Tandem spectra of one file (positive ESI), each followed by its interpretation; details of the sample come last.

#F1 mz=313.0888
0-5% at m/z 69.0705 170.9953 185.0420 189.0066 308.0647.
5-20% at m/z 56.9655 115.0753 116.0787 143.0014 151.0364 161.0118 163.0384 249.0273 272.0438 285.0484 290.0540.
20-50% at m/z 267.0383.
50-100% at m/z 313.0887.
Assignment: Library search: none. Formula: undetermined. Losses from the precursor: C6H10O5 to 151.0364. Fragments with one fitting formula: 69.0705 C5H9+. tR 0.7 min.

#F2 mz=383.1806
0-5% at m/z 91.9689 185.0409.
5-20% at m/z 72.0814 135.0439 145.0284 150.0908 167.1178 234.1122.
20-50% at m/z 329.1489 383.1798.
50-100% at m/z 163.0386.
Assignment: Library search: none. Candidate ion formulas, none certain: C18H27N2O7+ 0.41. Losses from the precursor: 3 H2O to 329.1489. Fragments with one fitting formula: 72.0814 C4H10N+. tR 0.7 min.

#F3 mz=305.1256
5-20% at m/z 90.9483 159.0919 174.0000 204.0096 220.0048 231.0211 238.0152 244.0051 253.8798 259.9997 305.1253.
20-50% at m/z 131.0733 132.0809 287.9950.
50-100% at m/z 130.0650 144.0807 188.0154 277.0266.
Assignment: Composition C14H22KN2O3+; not identified further. Another ion of the same compound would help confirm this. Much of the strong signal is not assigned to this ion. tR 0.7 min.

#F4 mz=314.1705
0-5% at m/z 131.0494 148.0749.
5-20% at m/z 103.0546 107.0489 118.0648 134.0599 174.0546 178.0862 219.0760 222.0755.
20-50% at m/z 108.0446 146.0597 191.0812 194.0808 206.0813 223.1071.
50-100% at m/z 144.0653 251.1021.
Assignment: Ion formula probably C14H24N3O5+. This scan alone may not settle the call. (p = 0.81). tR 0.8 min.
Peaks:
  251.1021: C12H15N2O4+ (loss of C2H9NO)
  223.1071: C11H15N2O3+ (loss of C3H9NO2)
  222.0755: C11H12NO4+ (loss of C3H12N2O)
  219.0760: C11H11N2O3+ (loss of C3H13NO2)
  206.0813: C11H12NO3+ (loss of C3H12N2O2)
  194.0808: C10H12NO3+ (loss of C4H12N2O2)
  178.0862: C10H12NO2+ (loss of C4H12N2O3)
  146.0597: C9H8NO+ (loss of C5H16N2O4)
  144.0653: C6H10NO3+ (loss of C8H14N2O2)
  134.0599: C8H8NO+ (loss of C6H16N2O4)
  131.0494: C9H7O+ (loss of C5H17N3O4)
  118.0648: C8H8N+ (loss of C6H16N2O5)
  108.0446: C6H6NO+
  107.0489: C7H7O+
  103.0546: C8H7+

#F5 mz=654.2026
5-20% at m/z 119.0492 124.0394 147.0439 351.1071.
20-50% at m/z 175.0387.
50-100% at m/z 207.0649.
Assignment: Ion formula probably C29H36NO16+. (p = 0.69). tR 0.9 min.
Peaks:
  351.1071: C17H19O8+
  207.0649: C11H11O4+
  175.0387: C10H7O3+
  147.0439: C9H7O2+
  124.0394: C6H6NO2+
  119.0492: C8H7O+

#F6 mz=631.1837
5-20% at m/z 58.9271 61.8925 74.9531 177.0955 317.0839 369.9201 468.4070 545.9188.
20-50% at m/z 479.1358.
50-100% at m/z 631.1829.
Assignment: Ion formula probably C25H36NaO17+. tR 1.0 min.

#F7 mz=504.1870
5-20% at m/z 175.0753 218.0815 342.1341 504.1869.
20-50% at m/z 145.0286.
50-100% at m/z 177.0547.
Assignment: Ion formula probably C25H30NO10+. (p = 0.89). tR 1.1 min.
Peaks:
  504.1869: C25H30NO10+ precursor
  342.1341: C19H20NO5+ (loss of C6H10O5)
  218.0815: C12H12NO3+
  177.0547: C10H9O3+
  175.0753: C11H11O2+
  145.0286: C9H5O2+

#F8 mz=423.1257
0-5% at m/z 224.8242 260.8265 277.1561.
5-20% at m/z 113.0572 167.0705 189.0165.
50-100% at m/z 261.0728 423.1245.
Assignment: Ion formula probably C18H24NaO10+. (p = 0.84). tR 1.3 min.
Peaks:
  423.1245: C18H24NaO10+ precursor
  261.0728: C12H14NaO5+ (loss of C6H10O5)
  189.0165: C8H6NaO4+
  167.0705: C9H11O3+
  113.0572: C4H10NaO2+

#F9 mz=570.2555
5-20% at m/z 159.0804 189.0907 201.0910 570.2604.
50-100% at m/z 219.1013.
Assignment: Tentatively 5'-Methoxyisolariciresinol 3alpha-O-beta-glucopyranoside, COc1cc2c(cc1O)C(c1cc(OC)c(O)c(OC)c1)C(COC1OC(CO)C(O)C(O)C1O)C(CO)C2 or a related isomer (C27H36O12, [M+NH4]+). (p = 0.53). tR 1.4 min.
Peaks:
  570.2604: C27H40NO12+ precursor
  219.1013: C13H15O3+
  201.0910: C13H13O2+
  189.0907: C12H13O2+
  159.0804: C11H11O+
Ranked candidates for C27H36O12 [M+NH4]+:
  5'-Methoxyisolariciresinol 3alpha-O-beta-glucopyranoside, COc1cc2c(cc1O)C(c1cc(OC)c(O)c(OC)c1)C(COC1OC(CO)C(O)C(O)C1O)C(CO)C2 (0.17)
  Lyoniside, COc1cc(C2c3c(cc(OC)c(O)c3OC)CC(CO)C2COC2OCC(O)C(O)C2O)cc(OC)c1O (0.13)
  none of these (0.70)

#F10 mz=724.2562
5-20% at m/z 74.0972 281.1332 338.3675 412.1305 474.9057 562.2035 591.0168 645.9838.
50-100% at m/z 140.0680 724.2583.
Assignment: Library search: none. Candidate ion formulas, none certain: C35H43NNaO14+ 0.09. Losses from the precursor: C6H10O5 to 562.2035. Fragments with one fitting formula: 74.0972 C4H12N+. tR 1.4 min.

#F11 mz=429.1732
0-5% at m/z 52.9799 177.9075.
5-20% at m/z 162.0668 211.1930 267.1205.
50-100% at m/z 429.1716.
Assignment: Ion formula probably C18H30NaO10+. tR 1.6 min.

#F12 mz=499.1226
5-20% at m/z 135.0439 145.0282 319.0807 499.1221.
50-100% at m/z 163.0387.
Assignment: [M+H-H2O]+ of C25H24O12; best candidate, uncertain: Isochlorogenic acid A, O=C(C=Cc1ccc(O)c(O)c1)OC1CC(O)(C(=O)O)CC(OC(=O)C=Cc2ccc(O)c(O)c2)C1O. Class: Organooxygen compounds. (p = 0.65). tR 1.7 min.
Peaks:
  499.1221: C25H23O11+ precursor
  319.0807: C16H15O7+ (loss of C9H8O4)
  163.0387: C9H7O3+
  145.0282: C9H5O2+
  135.0439: C8H7O2+
Ranked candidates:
  Isochlorogenic acid A, O=C(C=Cc1ccc(O)c(O)c1)OC1CC(O)(C(=O)O)CC(OC(=O)C=Cc2ccc(O)c(O)c2)C1O as [M+H-H2O]+ (0.65)
  3,4-di-O-caffeoylquinic acid, O=C(C=Cc1ccc(O)c(O)c1)OC1CC(O)(C(=O)O)CC(O)C1OC(=O)C=Cc1ccc(O)c(O)c1 as [M+H-H2O]+ (0.06)
  Cynarin, O=C(C=Cc1ccc(O)c(O)c1)OC1CC(OC(=O)C=Cc2ccc(O)c(O)c2)(C(=O)O)CC(O)C1O as [M+H-H2O]+ (0.06)
  3,4-Dicaffeoyl-1,5-quinolactone, O=C(C=Cc1ccc(O)c(O)c1)OC1CC2(O)CC(OC2=O)C1OC(=O)C=Cc1ccc(O)c(O)c1 as [M+H]+ (0.05)
  none of these (0.18)

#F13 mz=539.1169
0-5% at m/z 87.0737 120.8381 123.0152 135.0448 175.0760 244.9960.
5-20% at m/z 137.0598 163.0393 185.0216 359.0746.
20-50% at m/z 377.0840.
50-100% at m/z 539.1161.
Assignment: Likely Isochlorogenic acid A, O=C(C=Cc1ccc(O)c(O)c1)OC1CC(O)(C(=O)O)CC(OC(=O)C=Cc2ccc(O)c(O)c2)C1O or a close isomer (C25H24O12, [M+Na]+). Class: Organooxygen compounds. (p = 0.88). tR 1.7 min.
Peaks:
  539.1161: C25H24NaO12+ precursor
  377.0840: C16H18NaO9+ (loss of C9H6O3)
  359.0746: C16H16NaO8+ (loss of C9H8O4)
  185.0216: C9H6NaO3+
  175.0760: C11H11O2+
  163.0393: C9H7O3+
  137.0598: C8H9O2+
  135.0448: C8H7O2+
Ranked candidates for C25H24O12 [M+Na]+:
  Isochlorogenic acid A, O=C(C=Cc1ccc(O)c(O)c1)OC1CC(O)(C(=O)O)CC(OC(=O)C=Cc2ccc(O)c(O)c2)C1O (0.35)
  3,4-di-O-caffeoylquinic acid, O=C(C=Cc1ccc(O)c(O)c1)OC1CC(O)(C(=O)O)CC(O)C1OC(=O)C=Cc1ccc(O)c(O)c1 (0.10)
  Cynarin, O=C(C=Cc1ccc(O)c(O)c1)OC1CC(OC(=O)C=Cc2ccc(O)c(O)c2)(C(=O)O)CC(O)C1O (0.08)
  1,4-Dicaffeoylquinic acid, O=C(C=Cc1ccc(O)c(O)c1)OC1C(O)CC(OC(=O)C=Cc2ccc(O)c(O)c2)(C(=O)O)CC1O (0.04)
  none of these (0.43)

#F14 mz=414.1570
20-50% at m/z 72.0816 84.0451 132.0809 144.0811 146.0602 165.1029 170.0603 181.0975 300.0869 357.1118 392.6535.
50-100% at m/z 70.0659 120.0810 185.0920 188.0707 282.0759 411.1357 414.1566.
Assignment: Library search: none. Formula: undetermined. Fragments with one fitting formula: 165.1029 C9H13N2O+, 144.0811 C10H10N+, 132.0809 C9H10N+, 120.0810 C8H10N+, 84.0451 C4H6NO+, 72.0816 C4H10N+, 70.0659 C4H8N+. Commonly read as 120.0810 (phenylalanine immonium), 84.0451 (glutamate or glutamine fragment), 70.0659 (proline immonium), though other structures fit. tR 1.8 min.

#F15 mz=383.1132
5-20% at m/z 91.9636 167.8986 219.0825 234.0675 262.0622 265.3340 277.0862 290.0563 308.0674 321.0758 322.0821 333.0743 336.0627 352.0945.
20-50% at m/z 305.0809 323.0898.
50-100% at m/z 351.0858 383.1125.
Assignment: Ion formula probably C21H19O7+. (p = 0.88). tR 1.9 min.
Peaks:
  383.1125: C21H19O7+ precursor
  351.0858: C20H15O6+ (loss of CH4O)
  336.0627: C19H12O6+•
  321.0758: C19H13O5+ (loss of C2H6O2)
  305.0809: C19H13O4+ (loss of C2H6O3)
  277.0862: C18H13O3+ (loss of C3H6O4)
  262.0622: C17H10O3+•

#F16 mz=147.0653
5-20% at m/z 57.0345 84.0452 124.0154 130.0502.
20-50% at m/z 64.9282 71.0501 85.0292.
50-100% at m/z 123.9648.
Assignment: Composition C6H11O4+; not identified further. Another ion of the same compound would help confirm this. Much of the strong signal is not assigned to this ion. tR 2.2 min.

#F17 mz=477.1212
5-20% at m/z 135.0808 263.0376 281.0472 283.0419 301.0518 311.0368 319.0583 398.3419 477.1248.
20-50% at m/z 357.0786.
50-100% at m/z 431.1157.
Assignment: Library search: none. Formula: undetermined. Losses from the precursor: CH2O2 to 431.1157. Fragments with one fitting formula: 135.0808 C9H11O+. tR 2.4 min.

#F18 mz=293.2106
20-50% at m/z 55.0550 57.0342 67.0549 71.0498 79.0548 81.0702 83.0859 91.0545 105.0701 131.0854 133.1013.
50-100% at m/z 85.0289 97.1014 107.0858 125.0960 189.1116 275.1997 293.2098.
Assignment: Ion formula probably C18H29O3+. This scan alone may not settle the call. (p = 0.84). tR 2.7 min.
Peaks:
  293.2098: C18H29O3+ precursor
  275.1997: C18H27O2+ (loss of H2O)
  133.1013: C10H13+ (loss of C8H16O3)
  131.0854: C10H11+ (loss of C8H18O3)
  125.0960: C8H13O+ (loss of C10H16O2)
  107.0858: C8H11+ (loss of C10H18O3)
  105.0701: C8H9+ (loss of C10H20O3)
  97.1014: C7H13+ (loss of C11H16O3)
  91.0545: C7H7+
  85.0289: C4H5O2+
  83.0859: C6H11+
  81.0702: C6H9+
  79.0548: C6H7+
  71.0498: C4H7O+
  67.0549: C5H7+
  57.0342: C3H5O+
  55.0550: C4H7+

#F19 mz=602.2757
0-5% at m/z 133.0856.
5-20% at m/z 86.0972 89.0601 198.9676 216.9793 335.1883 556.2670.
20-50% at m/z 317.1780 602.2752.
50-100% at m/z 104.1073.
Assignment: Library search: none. Formula: undetermined. Fragments with one fitting formula: 104.1073 C5H14NO+, 89.0601 C4H9O2+, 86.0972 C5H12N+. Commonly read as 104.1073 (choline), though other structures fit. tR 4.2 min.

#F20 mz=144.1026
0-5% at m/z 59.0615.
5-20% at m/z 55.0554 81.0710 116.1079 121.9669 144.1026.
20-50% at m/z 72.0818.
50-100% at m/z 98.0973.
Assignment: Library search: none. Candidate ion formulas, none certain: C7H14NO2+ 0.53. Top candidate: [M+H]+ of C7H13NO2. Under C7H14NO2+: fragment formulas: 116.1079 C6H14NO+, 98.0973 C6H12N+, 81.0710 C6H9+, 72.0818 C4H10N+. Losses from the precursor: CH2O2 to 98.0973. tR 7.2 min.

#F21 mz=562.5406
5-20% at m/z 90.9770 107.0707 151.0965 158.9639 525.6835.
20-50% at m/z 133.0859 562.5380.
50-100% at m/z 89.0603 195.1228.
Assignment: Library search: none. Formula: undetermined. Fragments with one fitting formula: 107.0707 C4H11O3+, 89.0603 C4H9O2+. Commonly read as 89.0603 (polyethylene glycol unit), though other structures fit. tR 8.2 min.

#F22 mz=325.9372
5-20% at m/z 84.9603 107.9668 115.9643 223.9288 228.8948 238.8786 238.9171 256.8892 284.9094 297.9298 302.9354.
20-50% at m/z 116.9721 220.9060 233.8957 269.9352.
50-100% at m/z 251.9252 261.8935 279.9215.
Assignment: Likely inorganic or metal-containing ion. (p = 0.80). tR 8.4 min.

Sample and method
Sample origin: Solanum tuberosum
Acquired on: Orbitrap
Material: tuber skin (periderm)
Extract: methanol with 1% acetic acid
Accession: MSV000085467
